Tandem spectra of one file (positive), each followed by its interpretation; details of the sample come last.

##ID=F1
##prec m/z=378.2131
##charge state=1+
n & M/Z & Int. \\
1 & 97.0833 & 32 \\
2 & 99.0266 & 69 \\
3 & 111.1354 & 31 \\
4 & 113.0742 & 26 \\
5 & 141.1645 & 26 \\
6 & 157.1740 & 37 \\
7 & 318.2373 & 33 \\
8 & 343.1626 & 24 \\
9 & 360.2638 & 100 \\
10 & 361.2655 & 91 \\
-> By mass alone: 141.1645 C10H21+. Observed at 11.3 min.

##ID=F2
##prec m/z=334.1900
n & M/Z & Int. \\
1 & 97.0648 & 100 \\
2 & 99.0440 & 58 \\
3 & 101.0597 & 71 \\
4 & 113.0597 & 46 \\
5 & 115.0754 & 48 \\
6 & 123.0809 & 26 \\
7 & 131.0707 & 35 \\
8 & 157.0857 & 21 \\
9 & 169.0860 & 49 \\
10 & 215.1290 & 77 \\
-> By mass alone: 131.0707 C6H11O3+, 123.0809 C8H11O+, 115.0754 C6H11O2+, 101.0597 C5H9O2+, 97.0648 C6H9O+. Observed at 11.3 min.

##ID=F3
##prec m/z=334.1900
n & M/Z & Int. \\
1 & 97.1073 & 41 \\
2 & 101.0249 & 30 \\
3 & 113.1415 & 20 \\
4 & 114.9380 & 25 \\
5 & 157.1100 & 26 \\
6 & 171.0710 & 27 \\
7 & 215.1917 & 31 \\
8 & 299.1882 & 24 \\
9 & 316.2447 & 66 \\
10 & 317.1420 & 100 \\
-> Unassigned. Observed at 11.3 min.

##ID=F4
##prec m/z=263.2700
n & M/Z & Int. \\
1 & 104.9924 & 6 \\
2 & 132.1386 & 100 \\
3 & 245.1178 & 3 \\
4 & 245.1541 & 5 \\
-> Best ion formula, uncertain: C14H35N2O2+. Observed at 11.3 min.
Peak formulas, by exact mass: 132.1386 C7H18NO+

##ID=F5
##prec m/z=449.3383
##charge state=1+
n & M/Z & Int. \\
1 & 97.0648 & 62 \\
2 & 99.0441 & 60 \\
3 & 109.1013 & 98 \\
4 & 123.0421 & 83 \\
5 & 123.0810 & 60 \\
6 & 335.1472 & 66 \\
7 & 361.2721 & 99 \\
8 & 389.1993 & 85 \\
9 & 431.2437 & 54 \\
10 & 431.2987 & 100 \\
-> Best ion formula, uncertain: C26H45N2O4+. This scan alone may not settle the call. Observed at 11.3 min.

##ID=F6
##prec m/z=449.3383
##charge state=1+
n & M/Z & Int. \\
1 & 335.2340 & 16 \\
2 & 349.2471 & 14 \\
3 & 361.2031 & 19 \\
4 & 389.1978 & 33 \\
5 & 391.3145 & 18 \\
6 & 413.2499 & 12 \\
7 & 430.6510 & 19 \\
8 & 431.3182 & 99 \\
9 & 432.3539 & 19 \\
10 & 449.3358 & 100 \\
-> Best ion formula, uncertain: C26H45N2O4+. This scan alone may not settle the call. Much of the strong signal is not assigned to this ion. Observed at 11.3 min.

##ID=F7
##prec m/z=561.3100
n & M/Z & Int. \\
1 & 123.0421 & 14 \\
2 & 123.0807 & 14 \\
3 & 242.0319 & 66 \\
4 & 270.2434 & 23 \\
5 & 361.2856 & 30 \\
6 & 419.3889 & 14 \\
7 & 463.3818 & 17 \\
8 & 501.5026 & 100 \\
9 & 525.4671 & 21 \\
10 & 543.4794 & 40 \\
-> By mass alone: 123.0807 C8H11O+. Observed at 11.3 min.

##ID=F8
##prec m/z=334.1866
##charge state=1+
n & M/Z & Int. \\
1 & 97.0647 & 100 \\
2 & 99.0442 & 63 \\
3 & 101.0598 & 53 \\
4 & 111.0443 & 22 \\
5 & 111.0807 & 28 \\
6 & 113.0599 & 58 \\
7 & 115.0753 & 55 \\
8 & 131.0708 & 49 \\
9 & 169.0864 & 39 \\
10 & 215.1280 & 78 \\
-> Best ion formula, uncertain: C15H28NO7+. The call may need more than this one scan. Observed at 11.5 min.
Peak formulas, by exact mass: 97.0647 C6H9O+; 99.0442 C5H7O2+; 101.0598 C5H9O2+; 111.0443 C6H7O2+; 111.0807 C7H11O+; 113.0599 C6H9O2+; 115.0753 C6H11O2+; 131.0708 C6H11O3+; 169.0864 C9H13O3+; 215.1280 C11H19O4+

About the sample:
Acquired on: LTQ Velos ETD
Run type: pooled QC
Method: LC-MS/MS lipidomics positive mode
Title: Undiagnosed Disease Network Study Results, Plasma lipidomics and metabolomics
